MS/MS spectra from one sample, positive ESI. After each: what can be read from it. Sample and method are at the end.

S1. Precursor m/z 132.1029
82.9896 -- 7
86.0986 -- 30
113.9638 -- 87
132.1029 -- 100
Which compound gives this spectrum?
Ion formula probably C6H14NO2+. RT 105 s.

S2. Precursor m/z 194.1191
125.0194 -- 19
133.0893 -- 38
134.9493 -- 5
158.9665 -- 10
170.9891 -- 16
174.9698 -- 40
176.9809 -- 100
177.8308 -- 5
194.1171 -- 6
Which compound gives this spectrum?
Likely inorganic or metal-containing ion. Estimated probability 0.80. RT 111 s.

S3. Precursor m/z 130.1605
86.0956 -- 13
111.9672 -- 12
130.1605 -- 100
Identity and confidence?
Ion formula probably C8H20N+. A better scan would help confirm this. Estimated probability 0.70. RT 123 s.
Assigned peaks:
m/z 86.0956 C5H12N+
m/z 130.1605 C8H20N+ (precursor)

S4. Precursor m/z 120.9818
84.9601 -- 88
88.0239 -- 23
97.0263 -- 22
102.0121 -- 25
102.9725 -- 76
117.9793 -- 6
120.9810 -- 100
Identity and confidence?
Likely inorganic or metal-containing ion. A better scan would help confirm this. Estimated probability 0.72. RT 124 s.

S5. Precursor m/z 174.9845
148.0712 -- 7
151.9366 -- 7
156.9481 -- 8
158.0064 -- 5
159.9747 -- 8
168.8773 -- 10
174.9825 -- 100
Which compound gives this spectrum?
Likely inorganic or metal-containing ion. A better scan would help confirm this. Estimated probability 0.78. RT 125 s.

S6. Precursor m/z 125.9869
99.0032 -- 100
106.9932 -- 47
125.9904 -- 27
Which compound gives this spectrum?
Ion formula probably C3H6Cl2N+. This ion alone may not settle the call. RT 125 s.

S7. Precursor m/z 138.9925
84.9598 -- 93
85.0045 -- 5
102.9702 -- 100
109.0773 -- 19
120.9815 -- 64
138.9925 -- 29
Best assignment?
Probably not a sample metabolite as such: calcium adduct ion, CaCH7O5+. Estimated probability 0.79. RT 126 s.

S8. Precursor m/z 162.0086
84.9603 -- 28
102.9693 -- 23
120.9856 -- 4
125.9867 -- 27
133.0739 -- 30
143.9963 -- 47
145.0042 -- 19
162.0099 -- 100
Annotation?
Likely inorganic or metal-containing ion. Estimated probability 0.80. RT 127 s.

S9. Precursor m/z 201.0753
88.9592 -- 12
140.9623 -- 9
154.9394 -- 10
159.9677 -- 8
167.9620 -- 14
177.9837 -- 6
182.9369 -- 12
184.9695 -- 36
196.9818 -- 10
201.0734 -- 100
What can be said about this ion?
Likely inorganic or metal-containing ion. A better scan would help confirm this. Estimated probability 0.78. RT 128 s.

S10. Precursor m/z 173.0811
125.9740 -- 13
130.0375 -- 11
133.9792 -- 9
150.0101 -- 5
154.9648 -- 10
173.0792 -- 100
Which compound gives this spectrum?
Ion formula probably C8H13O4+. This ion alone may not settle the call. RT 129 s.

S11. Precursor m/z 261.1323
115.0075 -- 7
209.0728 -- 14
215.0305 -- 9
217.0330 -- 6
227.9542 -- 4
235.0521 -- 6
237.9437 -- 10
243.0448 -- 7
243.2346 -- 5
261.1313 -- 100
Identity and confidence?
Ion formula probably C10H22NaO6+. This ion alone may not settle the call. RT 129 s.

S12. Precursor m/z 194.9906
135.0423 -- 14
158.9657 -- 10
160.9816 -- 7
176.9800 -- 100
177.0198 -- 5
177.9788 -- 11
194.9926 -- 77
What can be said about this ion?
Likely inorganic or metal-containing ion. Estimated probability 0.80. RT 132 s.

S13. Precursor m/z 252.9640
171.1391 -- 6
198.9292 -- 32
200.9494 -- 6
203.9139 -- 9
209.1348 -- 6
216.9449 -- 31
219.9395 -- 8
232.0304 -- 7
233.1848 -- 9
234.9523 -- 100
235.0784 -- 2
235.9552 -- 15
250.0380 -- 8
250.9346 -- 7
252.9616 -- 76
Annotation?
Likely inorganic or metal-containing ion. Estimated probability 0.80. RT 136 s.

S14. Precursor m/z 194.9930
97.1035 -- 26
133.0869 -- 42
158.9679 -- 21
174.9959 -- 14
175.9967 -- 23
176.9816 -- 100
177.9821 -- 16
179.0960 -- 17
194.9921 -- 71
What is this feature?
Likely inorganic or metal-containing ion. A better scan would help confirm this. Estimated probability 0.70. RT 136 s.

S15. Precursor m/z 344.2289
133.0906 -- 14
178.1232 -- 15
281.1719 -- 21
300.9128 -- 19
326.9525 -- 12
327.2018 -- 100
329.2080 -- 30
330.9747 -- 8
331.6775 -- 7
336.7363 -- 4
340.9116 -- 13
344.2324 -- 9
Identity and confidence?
C14H30O8, seen as [M+NH4]+; assigned to heptaethylene glycol, OCCOCCOCCOCCOCCOCCOCCO. Class: Organooxygen compounds. A better scan would help confirm this. Estimated probability 0.90. RT 138 s.
Assigned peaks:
m/z 178.1232 C11H16NO+
m/z 327.2018 C14H31O8+
Structure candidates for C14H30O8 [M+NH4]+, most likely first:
heptaethylene glycol, OCCOCCOCCOCCOCCOCCOCCO (0.90)
something else (0.10)

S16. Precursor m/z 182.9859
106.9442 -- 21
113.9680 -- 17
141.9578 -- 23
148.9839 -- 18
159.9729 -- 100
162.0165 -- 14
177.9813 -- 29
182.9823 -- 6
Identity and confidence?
Likely inorganic or metal-containing ion. Estimated probability 0.80. RT 143 s.

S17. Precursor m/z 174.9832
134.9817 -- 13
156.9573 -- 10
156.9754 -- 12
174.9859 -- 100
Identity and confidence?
Likely inorganic or metal-containing ion. A better scan would help confirm this. Estimated probability 0.78. RT 148 s.

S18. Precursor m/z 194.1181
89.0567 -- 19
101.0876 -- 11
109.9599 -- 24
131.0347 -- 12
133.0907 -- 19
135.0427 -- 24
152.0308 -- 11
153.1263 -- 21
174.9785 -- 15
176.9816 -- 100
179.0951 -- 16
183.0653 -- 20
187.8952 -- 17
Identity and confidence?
Likely inorganic or metal-containing ion. A better scan would help confirm this. Estimated probability 0.78. RT 149 s.

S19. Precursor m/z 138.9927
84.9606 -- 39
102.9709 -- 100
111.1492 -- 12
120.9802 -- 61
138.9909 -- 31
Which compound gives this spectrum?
Probably not a sample metabolite as such: calcium adduct ion, CaCH7O5+. Estimated probability 0.79. RT 159 s.

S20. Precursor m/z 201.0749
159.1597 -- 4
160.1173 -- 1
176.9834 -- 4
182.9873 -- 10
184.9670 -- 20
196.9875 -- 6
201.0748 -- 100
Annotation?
Likely inorganic or metal-containing ion. A better scan would help confirm this. Estimated probability 0.74. RT 162 s.

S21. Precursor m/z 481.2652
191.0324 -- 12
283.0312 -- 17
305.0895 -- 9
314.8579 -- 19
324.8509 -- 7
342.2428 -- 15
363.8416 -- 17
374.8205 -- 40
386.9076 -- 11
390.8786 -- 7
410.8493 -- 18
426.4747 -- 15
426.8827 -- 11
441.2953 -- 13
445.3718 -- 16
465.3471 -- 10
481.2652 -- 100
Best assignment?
Composition C20H42NaO11+; not identified further. This ion alone may not settle the call. Much of the strong signal is not assigned to this ion. RT 162 s.

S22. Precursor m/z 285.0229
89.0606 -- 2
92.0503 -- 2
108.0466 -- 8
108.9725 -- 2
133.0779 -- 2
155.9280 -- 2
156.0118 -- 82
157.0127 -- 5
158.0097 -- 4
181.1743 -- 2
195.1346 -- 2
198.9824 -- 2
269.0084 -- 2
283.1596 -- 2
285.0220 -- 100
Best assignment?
[M+H]+ of C10H9ClN4O2S, probably Sulfachloropyridazine, Nc1ccc(S(=O)(=O)Nc2ccc(Cl)nn2)cc1. Class: Benzene and substituted derivatives. Estimated probability 0.88. RT 164 s.
Assigned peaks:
m/z 156.0118 C6H6NO2S+ (piece *S(=O)(=O)c1ccc(N)cc1)
m/z 285.0220 C10H10ClN4O2S+ (precursor)
Structure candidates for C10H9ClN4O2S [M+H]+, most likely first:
Sulfachloropyridazine, Nc1ccc(S(=O)(=O)Nc2ccc(Cl)nn2)cc1 (0.88)
Sulfaclozine, Nc1ccc(S(=O)(=O)Nc2cncc(Cl)n2)cc1 (0.04)
something else (0.08)

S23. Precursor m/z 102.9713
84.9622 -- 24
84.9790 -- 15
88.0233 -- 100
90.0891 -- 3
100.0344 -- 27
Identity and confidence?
Likely inorganic or metal-containing ion. A better scan would help confirm this. Estimated probability 0.75. RT 166 s.

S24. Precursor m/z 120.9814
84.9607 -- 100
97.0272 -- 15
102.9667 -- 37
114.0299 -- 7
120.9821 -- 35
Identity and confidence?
Likely inorganic or metal-containing ion. A better scan would help confirm this. Estimated probability 0.77. RT 167 s.

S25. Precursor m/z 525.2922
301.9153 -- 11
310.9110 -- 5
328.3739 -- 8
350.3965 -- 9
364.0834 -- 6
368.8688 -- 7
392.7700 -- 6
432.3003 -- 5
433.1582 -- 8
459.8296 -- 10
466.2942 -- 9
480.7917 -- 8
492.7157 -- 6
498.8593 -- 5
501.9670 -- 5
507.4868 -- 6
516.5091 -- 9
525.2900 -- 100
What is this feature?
Composition C22H46NaO12+; not identified further. This ion alone may not settle the call. RT 167 s.

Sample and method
Source: Homo sapiens
Instrument: maXis
Run details: material: facial skin swab; method: C18 reverse phase, ESI positive, maXis; extract: ethanol-water 1:1; clinical group: healthy
Title: Shiseido skin samples
